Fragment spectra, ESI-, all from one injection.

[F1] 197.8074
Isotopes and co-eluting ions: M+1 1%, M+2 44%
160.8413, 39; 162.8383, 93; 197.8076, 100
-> Likely inorganic or metal-containing ion. This scan alone may not settle the call. (p = 0.61). Retention 1.6 min. Collision energy 30.

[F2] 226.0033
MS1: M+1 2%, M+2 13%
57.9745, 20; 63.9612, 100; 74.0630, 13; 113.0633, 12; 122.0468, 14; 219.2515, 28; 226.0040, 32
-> Likely inorganic or metal-containing ion. This scan alone may not settle the call. (p = 0.78). Retention 1.5 min. Collision energy 30.

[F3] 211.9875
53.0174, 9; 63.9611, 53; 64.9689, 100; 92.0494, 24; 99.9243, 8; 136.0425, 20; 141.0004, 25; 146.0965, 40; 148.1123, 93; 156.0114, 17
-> No confident formula. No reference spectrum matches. The spectrum may be mixed. Retention 1.7 min. Collision energy 30.

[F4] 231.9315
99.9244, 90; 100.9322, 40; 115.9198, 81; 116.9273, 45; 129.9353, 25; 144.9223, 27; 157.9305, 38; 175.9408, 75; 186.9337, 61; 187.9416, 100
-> Likely inorganic or metal-containing ion. (p = 0.80). Retention 1.6 min. Collision energy 30.

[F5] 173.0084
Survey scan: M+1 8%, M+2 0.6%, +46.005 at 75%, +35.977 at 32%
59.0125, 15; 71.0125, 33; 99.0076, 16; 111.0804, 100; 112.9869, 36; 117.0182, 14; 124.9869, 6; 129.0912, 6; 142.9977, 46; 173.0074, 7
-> Precursor loses CH2O to 142.9977, C2H4O2 to 112.9869, C2H2O3 to 99.0076. Peaks explained: 142.9977 C5H3O5-, 117.0182 C4H5O4-, 112.9869 C4HO4-, 99.0076 C4H3O3-, 71.0125 C3H3O2-, 59.0125 C2H3O2-. Ion formula C6H5O6-; adduct and structure open. (p = 1.00). Retention 1.5 min. Collision energy 30.

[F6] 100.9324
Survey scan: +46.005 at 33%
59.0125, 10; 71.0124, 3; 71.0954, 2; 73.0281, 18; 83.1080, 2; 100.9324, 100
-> No confident formula. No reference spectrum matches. Retention 1.4 min. Collision energy 30.

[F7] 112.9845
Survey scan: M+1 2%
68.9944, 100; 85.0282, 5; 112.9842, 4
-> Precursor loses CO2 to 68.9944. [M-H]- of C2HF3O2, probably Trifluoroacetic acid, O=C(O)C(F)(F)F. Class: Carboxylic acids and derivatives. (p = 0.82). Retention 1.5 min. Collision energy 30.
Structure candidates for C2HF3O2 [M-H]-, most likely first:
- Trifluoroacetic acid, O=C(O)C(F)(F)F 0.82
- not listed 0.18

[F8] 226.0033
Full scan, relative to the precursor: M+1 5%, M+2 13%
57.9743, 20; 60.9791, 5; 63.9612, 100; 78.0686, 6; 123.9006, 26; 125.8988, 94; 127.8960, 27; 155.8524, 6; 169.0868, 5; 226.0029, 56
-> Likely inorganic or metal-containing ion. (p = 0.80). Retention 1.7 min. Collision energy 30.

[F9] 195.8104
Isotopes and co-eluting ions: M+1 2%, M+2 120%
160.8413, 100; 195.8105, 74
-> Likely inorganic or metal-containing ion. This scan alone may not settle the call. (p = 0.78). Retention 1.6 min. Collision energy 30.

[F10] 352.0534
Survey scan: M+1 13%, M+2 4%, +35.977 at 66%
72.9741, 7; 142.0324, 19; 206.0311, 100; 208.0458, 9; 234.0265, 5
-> Formula candidates: C14H15N3O4PS- (score 0.09, explains 91%). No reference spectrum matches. Retention 1.5 min. Collision energy 30.

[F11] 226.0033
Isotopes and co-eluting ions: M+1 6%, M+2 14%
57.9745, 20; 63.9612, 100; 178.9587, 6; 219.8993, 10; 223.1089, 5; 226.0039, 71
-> Likely inorganic or metal-containing ion. (p = 0.65). Retention 1.6 min. Collision energy 30.

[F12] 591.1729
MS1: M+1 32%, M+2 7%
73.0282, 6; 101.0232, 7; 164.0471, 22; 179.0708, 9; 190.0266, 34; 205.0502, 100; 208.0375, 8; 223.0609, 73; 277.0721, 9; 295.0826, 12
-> Peaks explained: 223.0609 C11H11O5-, 205.0502 C11H9O4-. [M-H]- of C28H32O14; probably Disinapoyl Hexoside, COc1cc(C=CC(=O)OC2OC(CO)C(O)C(O)C2OC(=O)C=Cc2cc(OC)c(O)c(OC)c2)cc(OC)c1O or a near isomer. (p = 0.88). Retention 1.4 min. Collision energy 30.
Structure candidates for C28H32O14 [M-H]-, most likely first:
- Disinapoyl Hexoside, COc1cc(C=CC(=O)OC2OC(CO)C(O)C(O)C2OC(=O)C=Cc2cc(OC)c(O)c(OC)c2)cc(OC)c1O 0.26
- not listed 0.74

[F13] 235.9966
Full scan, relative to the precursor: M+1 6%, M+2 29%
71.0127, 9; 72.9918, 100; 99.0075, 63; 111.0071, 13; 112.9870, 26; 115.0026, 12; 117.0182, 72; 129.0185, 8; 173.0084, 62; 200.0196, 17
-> Peaks explained: 117.0182 C4H5O4-, 72.9918 C2HO3-. Tentative composition C7H7ClNO6-. (p = 0.66). Retention 1.4 min. Collision energy 30.

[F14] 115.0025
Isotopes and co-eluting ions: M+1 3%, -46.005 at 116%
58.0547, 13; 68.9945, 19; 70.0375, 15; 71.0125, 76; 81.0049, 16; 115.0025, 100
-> Precursor loses CO2 to 71.0125. By mass alone: 71.0125 C3H3O2-. No confident formula. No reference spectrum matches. Retention 1.4 min. Collision energy 30.

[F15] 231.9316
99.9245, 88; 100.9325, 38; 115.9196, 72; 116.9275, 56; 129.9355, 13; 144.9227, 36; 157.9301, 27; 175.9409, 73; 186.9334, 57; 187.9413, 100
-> Likely inorganic or metal-containing ion. (p = 0.80). Retention 1.5 min. Collision energy 30.

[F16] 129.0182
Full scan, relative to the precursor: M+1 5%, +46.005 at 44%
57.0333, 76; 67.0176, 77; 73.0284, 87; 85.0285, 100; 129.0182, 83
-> Precursor loses CO2 to 85.0285. Ion formula C5H5O4-; adduct and structure open. This scan alone may not settle the call. (p = 0.97). Retention 1.5 min. Collision energy 30.

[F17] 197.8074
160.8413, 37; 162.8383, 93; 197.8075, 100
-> Likely inorganic or metal-containing ion. This scan alone may not settle the call. (p = 0.73). Retention 1.5 min. Collision energy 30.

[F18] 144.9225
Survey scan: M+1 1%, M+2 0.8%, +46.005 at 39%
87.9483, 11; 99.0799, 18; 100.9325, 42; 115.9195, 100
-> Likely inorganic or metal-containing ion. (p = 0.80). Retention 1.5 min. Collision energy 30.

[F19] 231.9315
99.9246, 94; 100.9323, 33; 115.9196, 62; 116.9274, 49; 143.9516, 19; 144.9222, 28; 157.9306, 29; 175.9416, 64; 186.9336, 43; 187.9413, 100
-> Likely inorganic or metal-containing ion. (p = 0.80). Retention 1.4 min. Collision energy 30.

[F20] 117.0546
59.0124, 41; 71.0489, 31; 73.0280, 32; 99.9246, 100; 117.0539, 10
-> Precursor loses CH2O2 to 71.0489. Fragment formulas: 73.0280 C3H5O2-, 71.0489 C4H7O-, 59.0124 C2H3O2-. Ion formula C5H9O3-; adduct and structure open. (p = 0.99) The spectrum may be mixed. Retention 1.6 min. Collision energy 30.

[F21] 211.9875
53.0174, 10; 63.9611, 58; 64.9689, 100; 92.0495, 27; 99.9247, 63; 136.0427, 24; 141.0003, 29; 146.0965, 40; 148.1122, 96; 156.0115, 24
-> No confident formula. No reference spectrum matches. The spectrum may be mixed. Retention 1.4 min. Collision energy 30.

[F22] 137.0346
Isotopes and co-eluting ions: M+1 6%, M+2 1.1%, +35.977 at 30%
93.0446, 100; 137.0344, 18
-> Precursor loses CO2 to 93.0446. Tentative composition C6H5N2O2-. (p = 0.57). Retention 1.7 min. Collision energy 30.
Structure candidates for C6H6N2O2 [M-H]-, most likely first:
- 2-aminonicotinic acid, Nc1ncccc1C(=O)O 0.26
- not listed 0.74

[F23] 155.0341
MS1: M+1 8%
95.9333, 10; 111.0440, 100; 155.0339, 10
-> Precursor loses CO2 to 111.0440. Tentative composition C7H7O4-. This ion alone may not settle the call. (p = 0.82). Retention 1.5 min. Collision energy 30.

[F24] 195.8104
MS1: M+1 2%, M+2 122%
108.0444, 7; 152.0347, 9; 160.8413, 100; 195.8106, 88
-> Likely inorganic or metal-containing ion. (p = 0.80). Retention 1.7 min. Collision energy 30.

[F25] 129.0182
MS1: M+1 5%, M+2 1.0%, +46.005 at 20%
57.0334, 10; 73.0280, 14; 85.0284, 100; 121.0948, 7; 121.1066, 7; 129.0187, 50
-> Precursor loses CO2 to 85.0284. Ion formula C5H5O4-; adduct and structure open. This scan alone may not settle the call. (p = 0.95). Retention 1.6 min. Collision energy 30.

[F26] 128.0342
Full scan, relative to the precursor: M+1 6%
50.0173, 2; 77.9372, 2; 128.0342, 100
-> Tentative composition C5H6NO3-. This scan alone may not settle the call. Retention 1.4 min. Collision energy 30.

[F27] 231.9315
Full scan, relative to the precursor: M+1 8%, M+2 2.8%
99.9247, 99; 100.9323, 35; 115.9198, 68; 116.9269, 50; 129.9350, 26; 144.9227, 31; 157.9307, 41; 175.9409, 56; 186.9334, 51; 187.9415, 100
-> Likely inorganic or metal-containing ion. (p = 0.80). Retention 1.6 min. Collision energy 30.

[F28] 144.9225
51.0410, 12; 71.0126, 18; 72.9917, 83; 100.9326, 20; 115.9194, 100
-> Likely inorganic or metal-containing ion. (p = 0.80) The spectrum may be mixed. Retention 1.6 min. Collision energy 30.

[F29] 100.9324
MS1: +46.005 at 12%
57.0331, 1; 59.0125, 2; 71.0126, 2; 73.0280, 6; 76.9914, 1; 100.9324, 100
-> No confident formula. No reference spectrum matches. Retention 1.6 min. Collision energy 30.

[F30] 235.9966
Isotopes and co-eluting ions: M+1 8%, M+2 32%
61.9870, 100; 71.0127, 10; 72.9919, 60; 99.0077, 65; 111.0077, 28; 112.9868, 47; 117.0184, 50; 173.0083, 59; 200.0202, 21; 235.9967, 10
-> Assigned ions: 173.0083 C6H5O6-, 99.0077 C4H3O3-, 72.9919 C2HO3-. Tentative composition C7H7ClNO6-. (p = 0.66). Retention 1.6 min. Collision energy 30.

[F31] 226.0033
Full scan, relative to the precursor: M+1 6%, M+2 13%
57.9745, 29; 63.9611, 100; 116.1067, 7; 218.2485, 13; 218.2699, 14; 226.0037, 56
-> Likely inorganic or metal-containing ion. (p = 0.65). Retention 1.4 min. Collision energy 30.

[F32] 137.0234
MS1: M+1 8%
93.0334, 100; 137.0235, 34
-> Precursor loses CO2 to 93.0334. Ion C7H5O3-, likely [M-H]- of C7H6O3; structure open. This scan alone may not settle the call. (p = 0.74). Retention 1.5 min. Collision energy 30.
Structure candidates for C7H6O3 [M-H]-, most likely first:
- Salicylic acid, O=C(O)c1ccccc1O 0.23
- 4-Hydroxybenzoic acid, O=C(O)c1ccc(O)cc1 0.12
- O=C(O)C1=CC(=CO)C=C1 0.07
- 3-hydroxybenzoic acid, O=C(O)c1cccc(O)c1 0.07
- not listed 0.51

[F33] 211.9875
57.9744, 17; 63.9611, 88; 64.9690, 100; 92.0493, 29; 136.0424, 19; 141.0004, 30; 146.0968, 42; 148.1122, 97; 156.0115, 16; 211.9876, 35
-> No confident formula. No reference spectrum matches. The spectrum may be mixed. Retention 1.7 min. Collision energy 30.

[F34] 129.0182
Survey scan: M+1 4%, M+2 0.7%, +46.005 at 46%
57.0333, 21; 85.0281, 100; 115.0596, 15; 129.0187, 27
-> Precursor loses CO2 to 85.0281. Ion formula C5H5O4-; adduct and structure open. This scan alone may not settle the call. (p = 0.95). Retention 1.5 min. Collision energy 30.

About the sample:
Sample origin: Arabidopsis thaliana
Mass spectrometer: Thermo Q Exactive HF hybrid Orbitrap
This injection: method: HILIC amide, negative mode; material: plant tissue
Project: Arabidopsis Nit1 knockout metabolomics
Accession: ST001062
